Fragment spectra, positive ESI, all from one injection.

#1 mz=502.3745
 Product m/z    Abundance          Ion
     57.0707          129      C4H9+
     71.0863          347     C5H11+
     85.1018          182     C6H13+
     89.0602          902
    121.0652          338     C8H9O+
    133.0861          999
    165.0912          446  C10H13O2+
    177.1112          247
    209.1174          199  C12H17O3+
    247.2069          321   C17H27O+
    291.2318          585
    359.2063          603  C18H31O7+
    433.1957          111
    485.3489          414 C27H49O7+ (loss of NH3)
Identity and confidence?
Tentatively CCCCCCCCCc1ccc(OCCOCCOCCOCCOCCOCCO)cc1 or a related isomer (C27H48O7, [M+NH4]+). It comes off at 7.3 min.
Candidates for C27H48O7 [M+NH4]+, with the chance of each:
CCCCCCC(C)(C)c1ccc(OCCOCCOCCOCCOCCOCCO)cc1: 0.21
CCCCCCCCCc1ccc(OCCOCCOCCOCCOCCOCCO)cc1: 0.14
none of these: 0.65

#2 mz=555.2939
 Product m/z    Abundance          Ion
     57.0707           74      C4H9+
     71.0862           78     C5H11+
     81.0704           53      C6H9+
     83.0860           49     C6H11+
     85.1018           66     C6H13+
     95.0860           98     C7H11+
     98.9847           88     H4O4P+
    109.1015           70     C8H13+
    155.0105          999   C3H8O5P+
    239.2370          129   C16H31O+
    313.2738          720  C19H37O3+
    317.0633           96 C9H18O10P+
    393.2402           71 C19H38O6P+
What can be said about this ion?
Probably LPI 16:0, C25H49O12P, as [M+H-H2O]+. It comes off at 7.3 min.

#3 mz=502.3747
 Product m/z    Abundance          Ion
     71.0863          400     C5H11+
     85.1018          226     C6H13+
     89.0603          999
    121.0650          254     C8H9O+
    133.0860          976
    165.0911          489  C10H13O2+
    177.1122          283
    209.1173          177  C12H17O3+
    247.2051          320   C17H27O+
    291.2325          537
    359.2066          632  C18H31O7+
    415.1819          122
    433.1933          141
    485.3472          358 C27H49O7+ (loss of NH3)
Annotation?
Tentatively CCCCCCCCCc1ccc(OCCOCCOCCOCCOCCOCCO)cc1 or a related isomer (C27H48O7, [M+NH4]+). It comes off at 7.3 min.
Candidates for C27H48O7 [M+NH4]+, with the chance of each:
CCCCCCC(C)(C)c1ccc(OCCOCCOCCOCCOCCOCCO)cc1: 0.21
CCCCCCCCCc1ccc(OCCOCCOCCOCCOCCOCCO)cc1: 0.14
none of these: 0.65

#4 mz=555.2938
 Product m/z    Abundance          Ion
     57.0707           93      C4H9+
     71.0862           80     C5H11+
     81.0705           56      C6H9+
     83.0861           60     C6H11+
     85.1016           70     C6H13+
     95.0861           95     C7H11+
     98.9847           85     H4O4P+
    109.0287           56    C6H5O2+
    109.1017           72     C8H13+
    155.0105          999   C3H8O5P+
    239.2370          144   C16H31O+
    313.2737          772  C19H37O3+
    317.0629           83 C9H18O10P+
    393.2397           68 C19H38O6P+
Which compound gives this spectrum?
Probably LPI 16:0, C25H49O12P, as [M+H-H2O]+. It comes off at 7.3 min.

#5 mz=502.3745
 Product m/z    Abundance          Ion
     57.0708          137      C4H9+
     71.0862          378     C5H11+
     85.1020          293     C6H13+
     89.0602          999
    121.0649          240     C8H9O+
    133.0861          780
    165.0914          400  C10H13O2+
    177.1126          282
    209.1172          189  C12H17O3+
    247.2058          215   C17H27O+
    291.2326          401
    359.2060          630  C18H31O7+
    433.1941          172
    485.3466          316 C27H49O7+ (loss of NH3)
Identity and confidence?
Tentatively CCCCCCCCCc1ccc(OCCOCCOCCOCCOCCOCCO)cc1 or a related isomer (C27H48O7, [M+NH4]+). It comes off at 7.4 min.
Candidates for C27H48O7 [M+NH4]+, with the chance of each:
CCCCCCC(C)(C)c1ccc(OCCOCCOCCOCCOCCOCCO)cc1: 0.21
CCCCCCCCCc1ccc(OCCOCCOCCOCCOCCOCCO)cc1: 0.14
none of these: 0.65

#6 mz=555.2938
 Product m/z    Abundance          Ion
     57.0707           95      C4H9+
     71.0863           75     C5H11+
     83.0860           72     C6H11+
     85.1018           62     C6H13+
     95.0860           69     C7H11+
     98.9847           72     H4O4P+
    109.0288           47    C6H5O2+
    109.1014           70     C8H13+
    155.0105          999   C3H8O5P+
    239.2370          131   C16H31O+
    313.2737          773  C19H37O3+
    317.0626           94 C9H18O10P+
    393.2400           81 C19H38O6P+
    401.2914           51  C22H41O6+
Identity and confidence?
Probably LPI 16:0, C25H49O12P, as [M+H-H2O]+. It comes off at 7.4 min.

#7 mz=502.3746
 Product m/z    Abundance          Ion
     57.0707          184      C4H9+
     71.0861          358     C5H11+
     85.1018          221     C6H13+
     89.0603          999
    121.0653          260     C8H9O+
    133.0860          929
    165.0911          360  C10H13O2+
    177.1128          177
    209.1182          173  C12H17O3+
    247.2061          239   C17H27O+
    291.2321          524
    359.2058          563  C18H31O7+
    433.1936          170
    485.3492          345 C27H49O7+ (loss of NH3)
Annotation?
Tentatively CCCCCCCCCc1ccc(OCCOCCOCCOCCOCCOCCO)cc1 or a related isomer (C27H48O7, [M+NH4]+). Likely class: Benzene and substituted derivatives. It comes off at 7.4 min.
Candidates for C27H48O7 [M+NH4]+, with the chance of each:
CCCCCCC(C)(C)c1ccc(OCCOCCOCCOCCOCCOCCO)cc1: 0.21
CCCCCCCCCc1ccc(OCCOCCOCCOCCOCCOCCO)cc1: 0.14
none of these: 0.65

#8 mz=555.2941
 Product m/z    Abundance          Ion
     57.0707           87      C4H9+
     71.0863           66     C5H11+
     81.0705           46      C6H9+
     83.0861           61     C6H11+
     85.1017           56     C6H13+
     95.0858           89     C7H11+
     98.9846           77     H4O4P+
    109.1016           76     C8H13+
    155.0105          999   C3H8O5P+
    239.2372          127   C16H31O+
    313.2739          702  C19H37O3+
    317.0640          110 C9H18O10P+
    393.2420           67 C19H38O6P+
    401.2892           59  C22H41O6+
Which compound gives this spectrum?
Probably LPI 16:0, C25H49O12P, as [M+H-H2O]+. It comes off at 7.4 min.

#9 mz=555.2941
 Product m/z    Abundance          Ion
     57.0706           70      C4H9+
     71.0863           76     C5H11+
     81.0705           51      C6H9+
     85.1018           47     C6H13+
     95.0858          108     C7H11+
     98.9846           82     H4O4P+
    109.0289           44    C6H5O2+
    109.1016           58     C8H13+
    123.1172           44     C9H15+
    155.0105          999   C3H8O5P+
    239.2374          109   C16H31O+
    313.2738          678  C19H37O3+
    317.0630           71 C9H18O10P+
    393.2403           50 C19H38O6P+
What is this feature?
Probably LPI 16:0, C25H49O12P, as [M+H-H2O]+. It comes off at 7.4 min.

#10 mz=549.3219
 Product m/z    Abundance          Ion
    135.0806          999    C9H11O+
    173.0961          125   C12H13O+
    177.0883           67
    191.1069           40  C12H15O2+
    207.0998           60
    209.1167           46  C12H17O3+
    265.1803          207  C16H25O3+
    325.1801          311  C21H25O3+
    549.3275           67 C34H45O6+ precursor
Identity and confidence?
Ion formula probably C34H45O6+. It comes off at 7.4 min.

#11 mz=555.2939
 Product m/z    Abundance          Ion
     57.0707           78      C4H9+
     71.0862           86     C5H11+
     81.0706           42      C6H9+
     83.0861           62     C6H11+
     85.1018           53     C6H13+
     95.0860           93     C7H11+
     98.9847           87     H4O4P+
    109.1015           59     C8H13+
    155.0105          999   C3H8O5P+
    239.2370          122   C16H31O+
    313.2736          746  C19H37O3+
    317.0619           84 C9H18O10P+
    393.2403           72 C19H38O6P+
    401.2916           45  C22H41O6+
What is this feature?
Probably LPI 16:0, C25H49O12P, as [M+H-H2O]+. It comes off at 7.4 min.

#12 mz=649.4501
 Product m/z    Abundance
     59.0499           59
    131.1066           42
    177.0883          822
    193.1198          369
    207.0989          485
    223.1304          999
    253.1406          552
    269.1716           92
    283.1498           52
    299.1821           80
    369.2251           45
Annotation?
Small ions: 59.0499 C3H7O+. Ranked ion formulas (unconfirmed): C32H66NaO11+ (score 0.36, explains 84%). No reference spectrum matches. It comes off at 7.4 min.

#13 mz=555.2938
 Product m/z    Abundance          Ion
     57.0707           87      C4H9+
     71.0863           72     C5H11+
     81.0705           54      C6H9+
     83.0861           72     C6H11+
     85.1017           79     C6H13+
     95.0861          121     C7H11+
     98.9846          100     H4O4P+
    109.1014           66     C8H13+
    155.0105          999   C3H8O5P+
    239.2374          175   C16H31O+
    313.2737          772  C19H37O3+
    317.0629           81 C9H18O10P+
    393.2396           71 C19H38O6P+
    478.0878          390
What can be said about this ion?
Probably LPI 16:0, C25H49O12P, as [M+H-H2O]+. It comes off at 7.4 min.

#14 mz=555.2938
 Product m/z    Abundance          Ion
     81.0703           50      C6H9+
     83.0862           62     C6H11+
     95.0864          100     C7H11+
     98.9847           49     H4O4P+
    109.1013           58     C8H13+
    155.0104          910   C3H8O5P+
    239.2368          151   C16H31O+
    313.2738          999  C19H37O3+
    317.0634          103 C9H18O10P+
    393.2397          159 C19H38O6P+
    401.2894           81  C22H41O6+
    478.0872          169
    537.2935           44
    537.5062           42
Best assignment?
Probably LPI 16:0, C25H49O12P, as [M+H-H2O]+. It comes off at 7.4 min.

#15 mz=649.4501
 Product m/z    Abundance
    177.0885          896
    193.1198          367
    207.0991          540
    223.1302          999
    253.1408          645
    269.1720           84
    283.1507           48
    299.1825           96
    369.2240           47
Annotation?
Ranked ion formulas (unconfirmed): C32H66NaO11+ (score 0.23, explains 95%). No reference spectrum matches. It comes off at 7.5 min.

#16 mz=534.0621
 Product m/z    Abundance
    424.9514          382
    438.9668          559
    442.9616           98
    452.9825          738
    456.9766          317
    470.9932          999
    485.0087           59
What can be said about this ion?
Likely inorganic or metal-containing ion. It comes off at 7.5 min.

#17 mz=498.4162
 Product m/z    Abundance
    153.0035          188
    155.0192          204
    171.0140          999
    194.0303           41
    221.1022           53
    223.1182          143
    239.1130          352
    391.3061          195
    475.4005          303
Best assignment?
Ion formula probably C29H56NO5+. A better scan would help confirm this. Some main peaks are unassigned, so the spectrum may be mixed. It comes off at 7.5 min.

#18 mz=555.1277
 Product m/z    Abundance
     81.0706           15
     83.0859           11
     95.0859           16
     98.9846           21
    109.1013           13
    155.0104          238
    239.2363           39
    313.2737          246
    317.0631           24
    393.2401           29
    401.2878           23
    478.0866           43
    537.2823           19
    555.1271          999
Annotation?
Ion formula probably C31H23O10+. A better scan would help confirm this. It comes off at 7.5 min.

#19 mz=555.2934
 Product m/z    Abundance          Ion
     95.0859           62     C7H11+
     98.9845           61     H4O4P+
    109.1015           56     C8H13+
    155.0104          982   C3H8O5P+
    239.2364          158   C16H31O+
    313.2737          999  C19H37O3+
    317.0625          121 C9H18O10P+
    393.2383          123
    401.2889           73  C22H41O6+
    478.0876          146
    537.5063           49
What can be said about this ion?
Probably LPI 16:0, C25H49O12P, as [M+H-H2O]+. It comes off at 7.5 min.

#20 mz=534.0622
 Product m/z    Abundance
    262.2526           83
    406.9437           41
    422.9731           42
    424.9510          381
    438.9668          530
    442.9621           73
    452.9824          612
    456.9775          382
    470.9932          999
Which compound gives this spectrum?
Likely inorganic or metal-containing ion. It comes off at 7.5 min.

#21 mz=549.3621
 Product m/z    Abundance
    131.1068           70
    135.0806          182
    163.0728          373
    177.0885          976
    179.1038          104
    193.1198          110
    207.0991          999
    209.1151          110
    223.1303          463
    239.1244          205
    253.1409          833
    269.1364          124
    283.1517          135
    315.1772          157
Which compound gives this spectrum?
Small ions: 135.0806 C9H11O+, 131.1068 C7H15O2+. No formula scored well. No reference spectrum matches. It comes off at 7.5 min.

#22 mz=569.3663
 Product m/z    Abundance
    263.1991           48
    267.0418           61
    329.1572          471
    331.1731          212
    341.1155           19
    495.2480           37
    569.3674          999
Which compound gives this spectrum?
Ranked ion formulas (unconfirmed): C29H54NaO9+ (score 0.47, explains 75%). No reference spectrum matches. It comes off at 7.5 min.

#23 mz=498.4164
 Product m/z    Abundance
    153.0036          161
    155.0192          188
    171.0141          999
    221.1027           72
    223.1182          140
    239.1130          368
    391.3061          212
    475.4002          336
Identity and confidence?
Ion formula probably C29H56NO5+. A better scan would help confirm this. Some main peaks are unassigned, so the spectrum may be mixed. It comes off at 7.5 min.

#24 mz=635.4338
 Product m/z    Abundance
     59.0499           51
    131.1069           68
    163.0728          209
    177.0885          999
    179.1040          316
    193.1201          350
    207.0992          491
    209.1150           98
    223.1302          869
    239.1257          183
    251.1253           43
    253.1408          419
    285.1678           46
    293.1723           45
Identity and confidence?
Small ions: 131.1069 C7H15O2+, 59.0499 C3H7O+. No formula scored well. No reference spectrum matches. It comes off at 7.5 min.

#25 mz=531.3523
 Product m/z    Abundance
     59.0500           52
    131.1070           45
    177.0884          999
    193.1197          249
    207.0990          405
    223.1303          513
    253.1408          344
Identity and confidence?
Ion formula probably C28H51O9+. This ion alone may not settle the call. Some main peaks are unassigned, so the spectrum may be mixed. It comes off at 7.5 min.

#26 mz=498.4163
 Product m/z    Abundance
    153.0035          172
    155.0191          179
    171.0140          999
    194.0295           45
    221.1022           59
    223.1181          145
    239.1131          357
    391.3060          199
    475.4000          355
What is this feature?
Ion formula probably C29H56NO5+. A better scan would help confirm this. Some main peaks are unassigned, so the spectrum may be mixed. It comes off at 7.5 min.

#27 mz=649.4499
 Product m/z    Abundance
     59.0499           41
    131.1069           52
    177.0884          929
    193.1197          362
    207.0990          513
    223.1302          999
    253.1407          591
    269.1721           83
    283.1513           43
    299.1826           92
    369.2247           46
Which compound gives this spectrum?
Small ions: 131.1069 C7H15O2+. Ranked ion formulas (unconfirmed): C32H66NaO11+ (score 0.16, explains 95%). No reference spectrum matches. It comes off at 7.5 min.

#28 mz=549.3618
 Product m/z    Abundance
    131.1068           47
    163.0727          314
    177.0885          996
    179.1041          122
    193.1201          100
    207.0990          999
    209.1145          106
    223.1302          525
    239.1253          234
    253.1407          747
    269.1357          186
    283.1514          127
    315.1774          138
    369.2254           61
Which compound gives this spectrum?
Ranked ion formulas (unconfirmed): C26H54NaO10+ (score 0.08, explains 95%). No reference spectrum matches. It comes off at 7.5 min.

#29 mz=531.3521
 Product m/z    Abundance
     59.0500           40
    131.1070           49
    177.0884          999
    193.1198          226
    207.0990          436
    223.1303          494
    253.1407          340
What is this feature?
Ion formula probably C28H51O9+. This ion alone may not settle the call. Some main peaks are unassigned, so the spectrum may be mixed. It comes off at 7.5 min.

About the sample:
Source: Betula papyrifera
Acquired on: Orbitrap Fusion
Study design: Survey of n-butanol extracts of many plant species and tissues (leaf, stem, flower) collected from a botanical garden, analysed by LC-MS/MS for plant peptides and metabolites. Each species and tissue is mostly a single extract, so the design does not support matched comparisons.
Setting: botanical garden, adult live plants
Material: stem
Dataset: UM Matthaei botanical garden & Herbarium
Tags: Plant peptides
Repository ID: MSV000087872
